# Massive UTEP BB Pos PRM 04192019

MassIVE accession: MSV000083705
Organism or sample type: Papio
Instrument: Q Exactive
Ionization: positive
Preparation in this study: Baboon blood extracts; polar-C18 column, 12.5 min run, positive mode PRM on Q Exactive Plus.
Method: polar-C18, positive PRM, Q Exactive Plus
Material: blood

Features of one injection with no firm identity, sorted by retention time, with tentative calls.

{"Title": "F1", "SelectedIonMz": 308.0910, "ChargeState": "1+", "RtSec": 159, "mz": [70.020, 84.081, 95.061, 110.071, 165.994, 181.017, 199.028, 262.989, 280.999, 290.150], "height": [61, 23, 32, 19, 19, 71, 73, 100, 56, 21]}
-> Small ions: 95.061 C5H7N2+, 84.081 C5H10N+.

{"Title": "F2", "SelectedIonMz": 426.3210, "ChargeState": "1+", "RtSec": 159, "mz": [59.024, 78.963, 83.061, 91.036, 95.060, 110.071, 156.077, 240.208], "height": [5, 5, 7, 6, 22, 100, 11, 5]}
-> Tentative composition C24H44NO5+. This scan alone may not settle the call.

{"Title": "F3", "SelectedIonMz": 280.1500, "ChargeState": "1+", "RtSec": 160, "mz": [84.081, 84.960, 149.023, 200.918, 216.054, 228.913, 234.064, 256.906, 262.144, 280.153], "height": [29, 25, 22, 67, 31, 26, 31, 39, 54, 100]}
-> Reads as inorganic or metal-containing ion. This scan alone may not settle the call. Estimated probability 0.78.

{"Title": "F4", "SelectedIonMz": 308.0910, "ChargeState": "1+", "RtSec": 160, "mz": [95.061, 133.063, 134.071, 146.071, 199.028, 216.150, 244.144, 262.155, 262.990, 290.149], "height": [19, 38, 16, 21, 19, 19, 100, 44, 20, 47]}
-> Small ions: 95.061 C5H7N2+.

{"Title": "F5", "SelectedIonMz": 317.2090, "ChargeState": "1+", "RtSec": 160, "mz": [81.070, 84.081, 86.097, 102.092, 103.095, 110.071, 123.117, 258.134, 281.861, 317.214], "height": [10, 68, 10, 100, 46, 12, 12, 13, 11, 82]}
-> Small ions: 123.117 C9H15+, 86.097 C5H12N+, 84.081 C5H10N+, 81.070 C6H9+.

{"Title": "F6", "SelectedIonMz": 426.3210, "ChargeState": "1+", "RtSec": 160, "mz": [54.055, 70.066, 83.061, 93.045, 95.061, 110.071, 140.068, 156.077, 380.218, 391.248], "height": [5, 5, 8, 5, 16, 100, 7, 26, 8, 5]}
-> [M+NH4]+ of C24H40O5; best candidate, uncertain: cholic acid, CC(CCC(=O)O)C1CCC2C3C(O)CC4CC(O)CCC4(C)C3CC(O)C12C. This scan alone may not settle the call. Estimated probability 0.60.
Chance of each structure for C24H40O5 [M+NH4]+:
- cholic acid, CC(CCC(=O)O)C1CCC2C3C(O)CC4CC(O)CCC4(C)C3CC(O)C12C, p=60%
- something else, p=40%

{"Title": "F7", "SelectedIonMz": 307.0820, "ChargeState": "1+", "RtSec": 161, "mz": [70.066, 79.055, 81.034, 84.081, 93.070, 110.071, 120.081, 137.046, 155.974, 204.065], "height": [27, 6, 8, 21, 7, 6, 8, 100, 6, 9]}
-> Small ions: 120.081 C8H10N+, 93.070 C7H9+, 84.081 C5H10N+, 79.055 C6H7+, 70.066 C4H8N+.

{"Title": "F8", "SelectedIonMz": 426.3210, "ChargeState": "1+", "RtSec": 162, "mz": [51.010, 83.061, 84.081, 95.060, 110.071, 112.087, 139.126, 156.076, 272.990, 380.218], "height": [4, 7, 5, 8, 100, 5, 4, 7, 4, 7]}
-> Tentative composition C24H44NO5+. This scan alone may not settle the call.
